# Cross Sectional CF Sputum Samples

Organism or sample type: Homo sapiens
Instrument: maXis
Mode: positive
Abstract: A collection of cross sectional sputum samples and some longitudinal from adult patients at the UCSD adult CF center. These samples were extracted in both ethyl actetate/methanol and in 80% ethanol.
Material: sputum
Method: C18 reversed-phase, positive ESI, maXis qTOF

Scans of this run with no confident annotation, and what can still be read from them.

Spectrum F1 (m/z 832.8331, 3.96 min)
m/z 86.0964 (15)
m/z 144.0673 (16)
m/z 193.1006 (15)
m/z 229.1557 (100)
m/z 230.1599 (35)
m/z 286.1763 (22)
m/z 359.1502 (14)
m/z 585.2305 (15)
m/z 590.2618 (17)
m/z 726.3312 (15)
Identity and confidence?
Fragments with one fitting formula: 86.0964 C5H12N+. Often a marker: 86.0964 (leucine or isoleucine immonium); isomers are possible.

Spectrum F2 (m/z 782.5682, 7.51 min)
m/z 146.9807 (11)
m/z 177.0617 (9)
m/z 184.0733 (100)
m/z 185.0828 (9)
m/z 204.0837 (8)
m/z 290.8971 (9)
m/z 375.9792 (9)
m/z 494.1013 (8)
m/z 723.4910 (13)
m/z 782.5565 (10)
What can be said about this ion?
Likely formula C44H80NO8P ([M+H]+, ion C44H81NO8P+).
Peaks:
- 723.4910 C41H72O8P+ (loss of C3H9N)

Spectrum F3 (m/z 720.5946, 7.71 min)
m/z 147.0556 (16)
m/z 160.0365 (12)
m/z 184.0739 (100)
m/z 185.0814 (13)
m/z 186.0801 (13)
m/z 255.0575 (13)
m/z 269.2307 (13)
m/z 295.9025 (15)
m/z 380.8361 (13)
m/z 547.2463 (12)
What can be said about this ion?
Composition C40H83NO7P+; not identified further. A better scan would help confirm this.

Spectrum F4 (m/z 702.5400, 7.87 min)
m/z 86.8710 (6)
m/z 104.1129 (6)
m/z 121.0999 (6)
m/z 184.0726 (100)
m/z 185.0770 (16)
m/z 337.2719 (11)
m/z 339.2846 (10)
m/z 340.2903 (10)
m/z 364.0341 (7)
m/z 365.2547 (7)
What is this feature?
Best ion formula, uncertain: C39H77NO7P+.
Peaks:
- 337.2719 C21H37O3+

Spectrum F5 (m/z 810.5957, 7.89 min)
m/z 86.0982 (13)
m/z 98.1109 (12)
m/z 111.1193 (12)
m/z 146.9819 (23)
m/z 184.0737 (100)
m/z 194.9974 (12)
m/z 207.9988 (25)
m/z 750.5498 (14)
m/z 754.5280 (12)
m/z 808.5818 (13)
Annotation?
A weak lead: PC 38:4, C46H84NO8P, [M+H]+.

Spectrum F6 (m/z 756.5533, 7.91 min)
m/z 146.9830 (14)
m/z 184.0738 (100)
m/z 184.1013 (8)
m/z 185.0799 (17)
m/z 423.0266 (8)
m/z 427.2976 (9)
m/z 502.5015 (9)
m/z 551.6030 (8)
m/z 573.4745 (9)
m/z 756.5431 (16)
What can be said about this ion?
Likely the lipid PC 34:3 (C42H78NO8P, [M+H]+).
Peaks:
- 146.9830 C4H4O4P+
- 427.2976 C24H44O4P+
- 502.5015 C34H64NO+

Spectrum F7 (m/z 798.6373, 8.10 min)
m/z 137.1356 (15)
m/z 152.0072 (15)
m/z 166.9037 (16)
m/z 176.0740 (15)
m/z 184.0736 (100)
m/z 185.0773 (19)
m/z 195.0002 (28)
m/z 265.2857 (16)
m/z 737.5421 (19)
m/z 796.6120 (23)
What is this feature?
A weak lead: PC O-38:3, C46H88NO7P, [M+H]+.

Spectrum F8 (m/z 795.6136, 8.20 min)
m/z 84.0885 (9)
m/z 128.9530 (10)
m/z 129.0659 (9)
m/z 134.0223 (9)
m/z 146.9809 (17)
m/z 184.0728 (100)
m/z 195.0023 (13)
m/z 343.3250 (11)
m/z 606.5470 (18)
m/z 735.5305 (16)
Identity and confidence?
Best ion formula, uncertain: C46H85NO7P+. The selected precursor is its M+1 isotope peak.

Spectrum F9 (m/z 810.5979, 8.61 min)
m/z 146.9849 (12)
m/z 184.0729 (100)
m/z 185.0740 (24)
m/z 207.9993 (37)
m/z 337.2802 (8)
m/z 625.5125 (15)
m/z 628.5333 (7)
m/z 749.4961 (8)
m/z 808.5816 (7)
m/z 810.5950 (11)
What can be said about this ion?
Likely formula C46H84NO8P ([M+H]+, ion C46H85NO8P+).
Peaks:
- 146.9849 C4H4O4P+
- 207.9993 C5H7NO6P+
- 625.5125 C34H74O7P+ (loss of C12H11NO)
- 810.5950 precursor

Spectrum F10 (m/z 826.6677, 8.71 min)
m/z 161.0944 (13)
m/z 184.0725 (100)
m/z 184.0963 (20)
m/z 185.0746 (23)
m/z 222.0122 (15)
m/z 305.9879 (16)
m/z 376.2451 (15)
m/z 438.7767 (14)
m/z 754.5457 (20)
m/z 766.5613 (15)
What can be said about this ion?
Best ion formula, uncertain: C48H93NO7P+. A better scan would help confirm this.

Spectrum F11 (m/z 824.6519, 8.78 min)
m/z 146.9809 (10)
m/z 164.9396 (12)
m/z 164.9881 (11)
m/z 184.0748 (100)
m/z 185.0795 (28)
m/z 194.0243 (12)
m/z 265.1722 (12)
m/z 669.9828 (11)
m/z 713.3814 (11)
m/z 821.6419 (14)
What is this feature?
A weak lead: PC O-40:4, C48H90NO7P, [M+H]+.

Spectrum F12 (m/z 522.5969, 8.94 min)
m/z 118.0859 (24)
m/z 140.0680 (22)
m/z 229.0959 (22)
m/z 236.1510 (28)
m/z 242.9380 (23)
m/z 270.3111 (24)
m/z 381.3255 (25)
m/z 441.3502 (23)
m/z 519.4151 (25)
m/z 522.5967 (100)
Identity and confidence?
Best ion formula, uncertain: C36H76N+. Much of the strong signal is not assigned to this ion.

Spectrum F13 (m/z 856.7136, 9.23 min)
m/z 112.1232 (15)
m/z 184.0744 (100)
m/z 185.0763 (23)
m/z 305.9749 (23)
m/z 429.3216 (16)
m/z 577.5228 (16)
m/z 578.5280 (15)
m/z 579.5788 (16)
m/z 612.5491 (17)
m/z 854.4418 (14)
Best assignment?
Best ion formula, uncertain: C50H99NO7P+. A better scan would help confirm this.

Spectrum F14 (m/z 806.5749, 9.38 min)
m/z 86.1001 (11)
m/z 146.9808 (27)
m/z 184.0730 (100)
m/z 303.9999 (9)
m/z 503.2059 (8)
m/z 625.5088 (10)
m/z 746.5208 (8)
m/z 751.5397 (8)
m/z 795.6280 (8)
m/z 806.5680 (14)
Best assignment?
Likely formula C46H80NO8P ([M+H]+, ion C46H81NO8P+). A better scan would help confirm this.

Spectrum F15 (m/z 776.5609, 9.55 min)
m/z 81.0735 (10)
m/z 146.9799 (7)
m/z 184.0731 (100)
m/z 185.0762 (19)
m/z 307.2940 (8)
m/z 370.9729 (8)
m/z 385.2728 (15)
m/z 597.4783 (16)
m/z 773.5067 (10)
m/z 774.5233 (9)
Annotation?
Best ion formula, uncertain: C45H79NO7P+.
